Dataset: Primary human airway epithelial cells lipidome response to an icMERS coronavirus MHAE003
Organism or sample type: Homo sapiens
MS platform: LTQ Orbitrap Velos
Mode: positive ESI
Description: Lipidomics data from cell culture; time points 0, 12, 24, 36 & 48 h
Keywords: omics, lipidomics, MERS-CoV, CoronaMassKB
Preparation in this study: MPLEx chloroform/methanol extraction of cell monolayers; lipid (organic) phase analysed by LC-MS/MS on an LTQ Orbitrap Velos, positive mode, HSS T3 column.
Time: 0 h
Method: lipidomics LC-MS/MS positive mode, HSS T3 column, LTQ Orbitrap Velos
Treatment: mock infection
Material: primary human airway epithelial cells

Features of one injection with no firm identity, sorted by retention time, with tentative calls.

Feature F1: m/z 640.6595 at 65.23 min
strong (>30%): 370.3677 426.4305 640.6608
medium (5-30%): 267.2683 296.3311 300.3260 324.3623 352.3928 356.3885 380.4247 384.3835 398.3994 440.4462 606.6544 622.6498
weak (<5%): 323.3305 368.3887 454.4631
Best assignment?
Ion formula probably C41H86NO3+. (p = 0.81).
Annotated peaks: 267.2683: C18H35O+ | 296.3311: C20H42N+ | 300.3260: C19H42NO+ | 323.3305: C22H43O+ | 324.3623: C22H46N+ | 352.3928: C24H50N+ | 356.3885: C23H50NO+ | 370.3677: C23H48NO2+ | 380.4247: C26H54N+ | 384.3835: C24H50NO2+ | 398.3994: C25H52NO2+ | 426.4305: C27H56NO2+ | 440.4462: C28H58NO2+ | 622.6498: C41H84NO2+ loss of H2O | 640.6608: C41H86NO3+ (precursor)

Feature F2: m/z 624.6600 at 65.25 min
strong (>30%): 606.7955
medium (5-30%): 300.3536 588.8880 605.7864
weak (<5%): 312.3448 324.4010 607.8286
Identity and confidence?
Likely inorganic or metal-containing ion. (p = 0.80)

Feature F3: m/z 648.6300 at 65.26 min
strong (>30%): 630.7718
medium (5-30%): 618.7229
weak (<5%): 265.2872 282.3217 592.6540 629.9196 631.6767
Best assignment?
Ion formula C42H82NO3+; adduct and structure open. A better scan would help confirm this. Much of the strong signal is not assigned to this ion.

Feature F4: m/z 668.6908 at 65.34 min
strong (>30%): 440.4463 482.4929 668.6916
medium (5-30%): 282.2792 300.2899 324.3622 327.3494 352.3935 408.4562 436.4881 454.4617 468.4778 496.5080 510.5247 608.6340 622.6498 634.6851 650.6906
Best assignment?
Ion formula probably C43H90NO3+. (p = 0.63).
Annotated peaks: 282.2792: C18H36NO+ | 300.2899: C18H38NO2+ | 324.3622: C22H46N+ | 352.3935: C24H50N+ | 408.4562: C28H58N+ | 436.4881: C30H62N+ | 440.4463: C28H58NO2+ | 454.4617: C29H60NO2+ | 468.4778: C30H62NO2+ | 482.4929: C31H64NO2+ | 496.5080: C32H66NO2+ | 510.5247: C33H68NO2+ | 608.6340: C40H82NO2+ loss of C3H8O | 622.6498: C41H84NO2+ loss of C2H6O | 668.6916: C43H90NO3+ (precursor)

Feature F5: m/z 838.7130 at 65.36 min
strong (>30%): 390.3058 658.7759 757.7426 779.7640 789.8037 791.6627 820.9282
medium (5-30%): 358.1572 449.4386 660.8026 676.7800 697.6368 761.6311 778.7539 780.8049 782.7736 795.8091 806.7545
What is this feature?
Ion formula C50H96NO8+; adduct and structure open. A better scan would help confirm this. Much of the strong signal is not assigned to this ion.

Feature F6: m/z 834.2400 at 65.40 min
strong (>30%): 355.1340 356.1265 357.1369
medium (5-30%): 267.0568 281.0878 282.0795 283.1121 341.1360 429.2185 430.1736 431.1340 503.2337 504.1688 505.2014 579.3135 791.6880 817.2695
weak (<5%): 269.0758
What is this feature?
Likely siloxane background ion. A better scan would help confirm this. (p = 0.93)

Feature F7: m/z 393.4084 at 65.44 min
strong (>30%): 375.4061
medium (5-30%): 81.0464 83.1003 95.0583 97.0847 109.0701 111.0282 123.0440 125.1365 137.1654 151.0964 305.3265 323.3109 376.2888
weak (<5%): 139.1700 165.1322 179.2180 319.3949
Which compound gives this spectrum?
Ion formula C27H53O+; adduct and structure open. A better scan would help confirm this. Much of the strong signal is not assigned to this ion.

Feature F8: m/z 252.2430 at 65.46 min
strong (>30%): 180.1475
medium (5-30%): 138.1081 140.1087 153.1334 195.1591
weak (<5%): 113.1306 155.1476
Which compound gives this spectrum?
Ion formula probably C15H30N3+. A better scan would help confirm this. Much of the strong signal is not assigned to this ion.

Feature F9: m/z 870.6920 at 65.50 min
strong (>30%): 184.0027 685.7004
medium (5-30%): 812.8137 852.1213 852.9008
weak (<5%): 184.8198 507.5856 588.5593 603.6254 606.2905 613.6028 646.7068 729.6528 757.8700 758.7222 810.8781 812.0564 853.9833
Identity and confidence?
Ion C50H97NO8P+, likely [M+H]+ of C50H96NO8P; structure open. A better scan would help confirm this. (p = 0.72)

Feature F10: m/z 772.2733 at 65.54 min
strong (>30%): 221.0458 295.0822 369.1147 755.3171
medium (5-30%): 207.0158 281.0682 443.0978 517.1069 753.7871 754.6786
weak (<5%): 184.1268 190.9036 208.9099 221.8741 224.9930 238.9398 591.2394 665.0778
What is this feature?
Likely siloxane background ion. A better scan would help confirm this. (p = 0.93)

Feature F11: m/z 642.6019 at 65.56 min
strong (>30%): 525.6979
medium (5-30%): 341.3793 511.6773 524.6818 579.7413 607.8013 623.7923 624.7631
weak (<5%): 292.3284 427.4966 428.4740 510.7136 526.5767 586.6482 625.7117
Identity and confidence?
Ion formula probably C39H80NO5+. Much of the strong signal is not assigned to this ion.

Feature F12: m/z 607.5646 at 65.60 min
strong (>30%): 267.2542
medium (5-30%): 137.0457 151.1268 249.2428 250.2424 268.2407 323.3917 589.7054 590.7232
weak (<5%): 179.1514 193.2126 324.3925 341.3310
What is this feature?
Ion formula C39H75O4+; adduct and structure open. A better scan would help confirm this.

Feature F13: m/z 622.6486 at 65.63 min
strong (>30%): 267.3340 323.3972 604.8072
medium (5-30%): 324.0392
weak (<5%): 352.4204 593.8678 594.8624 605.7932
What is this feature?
Ion formula probably C41H84NO2+. A better scan would help confirm this. Much of the strong signal is not assigned to this ion.

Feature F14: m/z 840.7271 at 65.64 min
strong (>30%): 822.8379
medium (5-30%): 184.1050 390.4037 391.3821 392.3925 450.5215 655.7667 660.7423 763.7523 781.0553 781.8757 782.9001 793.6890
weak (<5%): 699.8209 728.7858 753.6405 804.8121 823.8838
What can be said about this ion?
Ion formula probably C50H98NO8+. Much of the strong signal is not assigned to this ion.

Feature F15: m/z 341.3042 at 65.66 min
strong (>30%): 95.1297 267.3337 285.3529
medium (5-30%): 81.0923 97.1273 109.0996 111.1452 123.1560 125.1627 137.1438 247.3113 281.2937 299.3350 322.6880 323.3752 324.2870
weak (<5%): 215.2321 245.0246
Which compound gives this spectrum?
Ion formula probably C21H41O3+. Much of the strong signal is not assigned to this ion.
